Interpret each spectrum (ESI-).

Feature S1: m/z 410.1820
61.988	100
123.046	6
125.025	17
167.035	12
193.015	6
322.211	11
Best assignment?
Low-mass fragments fit 125.025 C6H5O3-, 123.046 C7H7O2-. Formula: undetermined. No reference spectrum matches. Energy setting: 27.5.

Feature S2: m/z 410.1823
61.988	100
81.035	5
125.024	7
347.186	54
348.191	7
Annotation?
Tentative composition C20H28NO8-. Confidence 0.77. Energy setting: 27.5.
Annotated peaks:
  81.035 C5H5O-
  125.024 C6H5O3-

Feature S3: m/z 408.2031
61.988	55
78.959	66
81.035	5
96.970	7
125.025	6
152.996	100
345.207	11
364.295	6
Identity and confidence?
Low-mass fragments fit 125.025 C6H5O3-, 81.035 C5H5O-. Formula: undetermined. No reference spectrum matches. Energy setting: 27.5.

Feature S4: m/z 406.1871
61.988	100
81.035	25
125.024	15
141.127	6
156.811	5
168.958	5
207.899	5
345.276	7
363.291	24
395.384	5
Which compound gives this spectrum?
Tentative composition C21H28NO7-. Confidence 0.65. Energy setting: 27.5.
Annotated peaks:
  81.035 C5H5O-
  125.024 C6H5O3-

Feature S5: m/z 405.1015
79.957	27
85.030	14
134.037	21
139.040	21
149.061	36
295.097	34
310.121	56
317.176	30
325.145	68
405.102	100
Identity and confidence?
Neutral losses: SO3 to 325.145. Formula candidates: C20H21O7S- (score 0.57, explains 73%). If right, neutral C20H22O7S, [M-H]-. Assuming C20H21O7S-: peaks explained: 325.145 C20H21O4-, 295.097 C18H15O4-, 149.061 C9H9O2-, 139.040 C7H7O3-, 85.030 C4H5O2-. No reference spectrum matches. Energy setting: 27.5.

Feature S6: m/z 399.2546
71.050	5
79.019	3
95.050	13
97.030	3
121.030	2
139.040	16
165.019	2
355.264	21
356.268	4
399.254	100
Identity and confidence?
Tentatively CCC=CCC=CCC=CCCCCCCCC(=O)c1c(O)cc(O)c(C)c1O or a related isomer (C25H36O4, [M-H]-). Class: Organooxygen compounds. Confidence 0.51. Energy setting: 27.5.
Annotated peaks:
  71.050 C4H7O-
  79.019 C5H3O-
  95.050 C6H7O-
  97.030 C5H5O2-
  121.030 C7H5O2-
  139.040 C7H7O3-
  165.019 C8H5O4-
  355.264 C24H35O2- (CO2 lost)
  399.254 C25H35O4- precursor
Candidates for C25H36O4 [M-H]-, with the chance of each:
  CCC=CCC=CCC=CCCCCCCCC(=O)c1c(O)cc(O)c(C)c1O, p=0.51
  other, p=0.49

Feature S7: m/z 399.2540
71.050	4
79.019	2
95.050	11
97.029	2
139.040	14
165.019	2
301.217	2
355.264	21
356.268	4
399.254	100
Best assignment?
Tentatively CCC=CCC=CCC=CCCCCCCCC(=O)c1c(O)cc(O)c(C)c1O or a related isomer (C25H36O4, [M-H]-). Confidence 0.51. Energy setting: 27.5.
Annotated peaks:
  71.050 C4H7O-
  79.019 C5H3O-
  95.050 C6H7O-
  97.029 C5H5O2-
  139.040 C7H7O3-
  165.019 C8H5O4-
  301.217 C20H29O2- (C5H6O2 lost)
  355.264 C24H35O2- (CO2 lost)
  399.254 C25H35O4- precursor
Candidates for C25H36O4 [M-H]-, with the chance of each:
  CCC=CCC=CCC=CCCCCCCCC(=O)c1c(O)cc(O)c(C)c1O, p=0.51
  other, p=0.49

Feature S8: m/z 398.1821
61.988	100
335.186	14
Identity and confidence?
Tentative composition C19H28NO8-. Confidence 0.89. Energy setting: 27.5.

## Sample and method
Organism listed for the study: Syzygium hancei
Acquired on: Q Exactive
Title: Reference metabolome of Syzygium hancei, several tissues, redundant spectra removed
